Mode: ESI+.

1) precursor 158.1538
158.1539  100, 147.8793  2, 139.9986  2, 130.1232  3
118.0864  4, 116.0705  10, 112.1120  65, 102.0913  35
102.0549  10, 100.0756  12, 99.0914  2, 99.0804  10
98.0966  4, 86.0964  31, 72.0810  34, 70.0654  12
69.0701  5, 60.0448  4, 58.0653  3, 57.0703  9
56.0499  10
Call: Likely formula C9H19NO ([M+H]+, ion C9H20NO+). Elutes at 6.5 min.
Annotated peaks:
- 56.0499 C3H6N+
- 57.0703 C4H9+
- 58.0653 C3H8N+
- 60.0448 C2H6NO+ (C7H14 lost)
- 69.0701 C5H9+ (C4H11NO lost)
- 70.0654 C4H8N+ (C5H12O lost)
- 72.0810 C4H10N+ (C5H10O lost)
- 86.0964 C5H12N+ (C4H8O lost)
- 98.0966 C6H12N+ (C3H8O lost)
- 99.0804 C6H11O+ (C3H9N lost)
- 100.0756 C5H10NO+ (C4H10 lost)
- 102.0913 C5H12NO+ (C4H8 lost)
- 112.1120 C7H14N+ (C2H6O lost)
- 130.1232 C7H16NO+ (C2H4 lost)
- 158.1539 C9H20NO+ precursor

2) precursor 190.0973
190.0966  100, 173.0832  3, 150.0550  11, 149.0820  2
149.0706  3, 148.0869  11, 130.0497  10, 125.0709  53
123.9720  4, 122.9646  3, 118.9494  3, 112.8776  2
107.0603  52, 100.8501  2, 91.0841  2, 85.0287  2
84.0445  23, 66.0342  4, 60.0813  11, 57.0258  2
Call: Likely formula C10H11N3O ([M+H]+, ion C10H12N3O+). Elutes at 6.6 min.
Annotated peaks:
- 66.0342 C4H4N+
- 84.0445 C4H6NO+
- 107.0603 C6H7N2+ (C4H5NO lost)
- 125.0709 C6H9N2O+ (C4H3N lost)
- 148.0869 C8H10N3+ (C2H2O lost)
- 149.0706 C8H9N2O+ (C2H3N lost)
- 190.0966 C10H12N3O+ precursor
Candidates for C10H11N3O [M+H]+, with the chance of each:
- Cc1cc(C)n2c(=O)cc(C)nc2n1 (in silico): 0.22
- not listed: 0.78

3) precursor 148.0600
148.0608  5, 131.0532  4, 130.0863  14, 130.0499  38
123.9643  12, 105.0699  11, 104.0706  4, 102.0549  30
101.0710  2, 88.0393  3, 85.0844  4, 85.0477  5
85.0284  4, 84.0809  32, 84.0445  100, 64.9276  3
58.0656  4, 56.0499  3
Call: Likely glutamic acid, NC(CCC(=O)O)C(=O)O or a close isomer (C5H9NO4, [M+H]+). Elutes at 6.6 min.
Annotated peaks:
- 58.0656 C3H8N+ (C2H2O4 lost)
- 84.0445 C4H6NO+ (CH2O2 + H2O lost)
- 102.0549 C4H8NO2+ (CH2O2 lost)
- 130.0499 C5H8NO3+ (H2O lost)
- 148.0608 C5H10NO4+ precursor
Candidates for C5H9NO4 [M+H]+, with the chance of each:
- glutamic acid, NC(CCC(=O)O)C(=O)O: 0.48
- not listed: 0.52

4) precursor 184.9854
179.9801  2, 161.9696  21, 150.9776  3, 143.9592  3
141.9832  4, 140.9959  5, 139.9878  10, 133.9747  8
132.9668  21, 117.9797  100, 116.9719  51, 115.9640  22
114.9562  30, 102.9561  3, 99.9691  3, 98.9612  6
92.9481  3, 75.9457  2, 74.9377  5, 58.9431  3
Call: Likely inorganic or metal-containing ion. Elutes at 6.6 min.

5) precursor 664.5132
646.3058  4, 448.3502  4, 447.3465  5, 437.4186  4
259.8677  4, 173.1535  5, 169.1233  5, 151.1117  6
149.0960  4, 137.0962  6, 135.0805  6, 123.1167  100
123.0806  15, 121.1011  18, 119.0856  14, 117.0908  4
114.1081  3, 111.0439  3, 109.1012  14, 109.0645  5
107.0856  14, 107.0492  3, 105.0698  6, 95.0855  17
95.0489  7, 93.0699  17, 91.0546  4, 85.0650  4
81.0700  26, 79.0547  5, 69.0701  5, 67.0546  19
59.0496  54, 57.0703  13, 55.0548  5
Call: Best ion formula, uncertain: C37H71NNaO7+. Another ion of the same compound would help confirm this. Elutes at 6.7 min.
Annotated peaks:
- 55.0548 C4H7+
- 57.0703 C4H9+
- 59.0496 C3H7O+
- 67.0546 C5H7+
- 69.0701 C5H9+
- 79.0547 C6H7+
- 81.0700 C6H9+
- 85.0650 C5H9O+
- 93.0699 C7H9+
- 95.0489 C6H7O+
- 95.0855 C7H11+
- 105.0698 C8H9+
- 107.0856 C8H11+
- 109.0645 C7H9O+
- 109.1012 C8H13+
- 119.0856 C9H11+
- 121.1011 C9H13+
- 123.0806 C8H11O+
- 123.1167 C9H15+
- 135.0805 C9H11O+
- 137.0962 C9H13O+
- 149.0960 C10H13O+
- 151.1117 C10H15O+
- 173.1535 C10H21O2+
- 447.3465 C26H48NaO4+

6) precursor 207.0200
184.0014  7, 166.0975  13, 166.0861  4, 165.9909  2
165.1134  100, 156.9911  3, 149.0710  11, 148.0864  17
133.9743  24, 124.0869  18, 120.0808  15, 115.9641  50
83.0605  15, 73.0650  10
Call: Not annotated. Elutes at 6.7 min.

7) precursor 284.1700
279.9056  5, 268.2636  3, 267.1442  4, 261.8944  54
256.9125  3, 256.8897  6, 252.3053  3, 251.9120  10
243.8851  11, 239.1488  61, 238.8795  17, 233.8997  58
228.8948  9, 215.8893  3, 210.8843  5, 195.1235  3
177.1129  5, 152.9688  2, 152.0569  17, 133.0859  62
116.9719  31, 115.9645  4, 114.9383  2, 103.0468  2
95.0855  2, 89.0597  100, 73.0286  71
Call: Likely formula C11H22O7 ([M+NH4]+, ion C11H26NO7+). Class: Carboxylic acids and derivatives. This scan alone may not settle the call. Elutes at 6.7 min.
Annotated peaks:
- 73.0286 C3H5O2+
- 89.0597 C4H9O2+
- 133.0859 C6H13O3+
- 177.1129 C8H17O4+
- 239.1488 C10H23O6+ (CH3NO lost)
- 267.1442 C11H23O7+ (NH3 lost)
Candidates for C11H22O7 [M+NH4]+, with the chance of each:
- O=COCCOCCOCCOCCOCCO (in silico): 0.14
- not listed: 0.86

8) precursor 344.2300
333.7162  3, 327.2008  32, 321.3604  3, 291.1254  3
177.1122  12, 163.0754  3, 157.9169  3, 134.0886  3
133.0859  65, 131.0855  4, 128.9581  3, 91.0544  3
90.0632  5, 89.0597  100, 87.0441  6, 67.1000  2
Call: By mass alone: 133.0859 C6H13O3+, 89.0597 C4H9O2+, 87.0441 C4H7O2+. Commonly read as 133.0859 (polyethylene glycol unit), 89.0597 (polyethylene glycol unit), though other structures fit. Elutes at 6.7 min.

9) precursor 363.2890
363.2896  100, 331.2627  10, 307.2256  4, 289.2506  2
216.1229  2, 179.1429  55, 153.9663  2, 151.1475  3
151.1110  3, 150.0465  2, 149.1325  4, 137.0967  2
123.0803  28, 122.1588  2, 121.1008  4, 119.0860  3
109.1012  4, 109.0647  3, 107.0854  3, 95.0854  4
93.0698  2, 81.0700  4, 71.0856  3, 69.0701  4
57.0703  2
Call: Tentatively methyl 11-(3,4-dimethyl-5-pentylfuran-2-yl)undec-10-enoate, CCCCCc1oc(C=CCCCCCCCCC(=O)OC)c(C)c1C or a related isomer (C23H38O3, [M+H]+). Elutes at 6.7 min.
Annotated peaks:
- 57.0703 C4H9+
- 69.0701 C5H9+
- 71.0856 C5H11+
- 81.0700 C6H9+
- 93.0698 C7H9+
- 95.0854 C7H11+
- 107.0854 C8H11+
- 109.0647 C7H9O+
- 109.1012 C8H13+
- 119.0860 C9H11+
- 121.1008 C9H13+
- 123.0803 C8H11O+
- 149.1325 C11H17+
- 151.1110 C10H15O+
- 151.1475 C11H19+
- 179.1429 C12H19O+
- 307.2256 C19H31O3+ (C4H8 lost)
- 331.2627 C22H35O2+ (CH4O lost)
- 363.2896 C23H39O3+ precursor
Candidates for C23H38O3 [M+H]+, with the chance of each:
- methyl 11-(3,4-dimethyl-5-pentylfuran-2-yl)undec-10-enoate, CCCCCc1oc(C=CCCCCCCCCC(=O)OC)c(C)c1C: 0.40
- not listed: 0.60

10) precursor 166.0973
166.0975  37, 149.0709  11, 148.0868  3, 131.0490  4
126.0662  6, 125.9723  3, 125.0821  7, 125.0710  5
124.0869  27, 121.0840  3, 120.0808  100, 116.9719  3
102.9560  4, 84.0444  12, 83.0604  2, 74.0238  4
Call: The ion is C8H12N3O+. Elutes at 6.7 min.

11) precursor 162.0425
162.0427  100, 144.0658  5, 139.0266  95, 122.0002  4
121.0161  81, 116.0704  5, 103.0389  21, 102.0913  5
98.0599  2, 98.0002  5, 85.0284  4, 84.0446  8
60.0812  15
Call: Probably not a sample metabolite as such: calcium adduct ion, CaC2H10N4O2+. Elutes at 6.7 min.

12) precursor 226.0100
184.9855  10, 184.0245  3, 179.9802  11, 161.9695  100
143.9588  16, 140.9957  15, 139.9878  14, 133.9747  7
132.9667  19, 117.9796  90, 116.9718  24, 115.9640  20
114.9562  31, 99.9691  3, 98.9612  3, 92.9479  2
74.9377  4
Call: Likely inorganic or metal-containing ion. Elutes at 6.7 min.

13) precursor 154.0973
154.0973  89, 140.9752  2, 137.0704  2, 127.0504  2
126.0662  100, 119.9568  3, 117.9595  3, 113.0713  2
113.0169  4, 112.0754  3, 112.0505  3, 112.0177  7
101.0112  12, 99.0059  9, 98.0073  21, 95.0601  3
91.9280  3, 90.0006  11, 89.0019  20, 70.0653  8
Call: Likely formula C7H11N3O ([M+H]+, ion C7H12N3O+). Elutes at 6.7 min.
Annotated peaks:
- 70.0653 C4H8N+ (C3H4N2O lost)
- 126.0662 C5H8N3O+ (C2H4 lost)
- 154.0973 C7H12N3O+ precursor

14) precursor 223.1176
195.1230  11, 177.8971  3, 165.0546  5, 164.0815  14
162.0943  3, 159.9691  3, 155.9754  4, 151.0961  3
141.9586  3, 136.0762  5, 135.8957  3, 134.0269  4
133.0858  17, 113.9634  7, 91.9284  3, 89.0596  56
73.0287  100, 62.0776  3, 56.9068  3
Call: [M+H]+ of C9H18O6, probably 2-[2-[2-(2-hydroxyethoxy)ethoxy]ethoxy]ethyl formate, O=COCCOCCOCCOCCO. Class: Carboxylic acids and derivatives. This scan alone may not settle the call. Elutes at 6.8 min.
Annotated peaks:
- 73.0287 C3H5O2+
- 89.0596 C4H9O2+ from *CCOCCO
- 133.0858 C6H13O3+ from *CCOCCOCCO
- 195.1230 C8H19O5+ (CO lost)
Candidates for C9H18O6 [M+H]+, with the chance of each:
- 2-[2-[2-(2-hydroxyethoxy)ethoxy]ethoxy]ethyl formate, O=COCCOCCOCCOCCO: 0.73
- not listed: 0.27

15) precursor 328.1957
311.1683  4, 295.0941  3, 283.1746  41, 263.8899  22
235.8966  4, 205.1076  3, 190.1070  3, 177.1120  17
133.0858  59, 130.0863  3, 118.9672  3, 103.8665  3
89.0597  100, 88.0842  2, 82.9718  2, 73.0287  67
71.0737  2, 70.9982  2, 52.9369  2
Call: [M+NH4]+ of C13H26O8, probably O=COCCOCCOCCOCCOCCOCCO. Class: Carboxylic acids and derivatives. Elutes at 6.8 min.
Annotated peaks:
- 73.0287 C3H5O2+
- 89.0597 C4H9O2+ from *CCOCCO
- 133.0858 C6H13O3+ from *CCOCCOCCO
- 177.1120 C8H17O4+ from *CCOCCOCCOCCO
- 283.1746 C12H27O7+ (CH3NO lost)
- 311.1683 C13H27O8+ (NH3 lost)
Candidates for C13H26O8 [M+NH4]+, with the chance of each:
- O=COCCOCCOCCOCCOCCOCCO: 0.74
- not listed: 0.26

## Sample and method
Source given for the study: environmental samples
MS platform: Q Exactive
Preparation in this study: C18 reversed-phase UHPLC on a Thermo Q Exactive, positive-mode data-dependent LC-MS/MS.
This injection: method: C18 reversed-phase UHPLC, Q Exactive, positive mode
Study: EMP 500 Metabolomics
Tags: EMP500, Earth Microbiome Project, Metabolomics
